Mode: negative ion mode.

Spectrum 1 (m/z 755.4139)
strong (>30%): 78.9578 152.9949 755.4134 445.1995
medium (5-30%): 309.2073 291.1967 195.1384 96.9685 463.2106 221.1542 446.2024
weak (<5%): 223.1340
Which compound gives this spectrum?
Best ion formula, uncertain: C39H64O12P-. Collision energy 27.5.
Peak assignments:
- 755.4134: precursor
- 463.2106: C21H36O9P-
- 445.1995: C21H34O8P-
- 309.2073: C18H29O4-
- 291.1967: C18H27O3-
- 221.1542: C14H21O2-
- 195.1384: C12H19O2-
- 152.9949: C3H6O5P-

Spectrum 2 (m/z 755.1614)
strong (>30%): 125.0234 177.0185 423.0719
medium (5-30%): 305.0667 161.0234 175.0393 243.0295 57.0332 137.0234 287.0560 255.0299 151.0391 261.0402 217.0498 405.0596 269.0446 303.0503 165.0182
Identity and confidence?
Ion C39H31O16-, likely [M-H]- of C39H32O16; structure open. Collision energy 27.5.
Peak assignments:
- 423.0719: C22H15O9-
- 305.0667: C15H13O7-
- 303.0503: C15H11O7-
- 287.0560: C15H11O6-
- 261.0402: C13H9O6-
- 243.0295: C13H7O5-
- 217.0498: C12H9O4-
- 177.0185: C9H5O4-
- 175.0393: C10H7O3-

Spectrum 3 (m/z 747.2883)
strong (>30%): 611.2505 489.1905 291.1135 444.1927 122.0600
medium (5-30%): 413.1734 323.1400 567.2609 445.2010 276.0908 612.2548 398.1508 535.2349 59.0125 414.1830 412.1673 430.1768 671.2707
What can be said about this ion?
Ranked ion formulas (unconfirmed): C38H43N4O12- (score 0.11, explains 100%). Collision energy 27.5.

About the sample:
Source given for the study: Indigofera bungeana
Acquired on: Q Exactive
Project: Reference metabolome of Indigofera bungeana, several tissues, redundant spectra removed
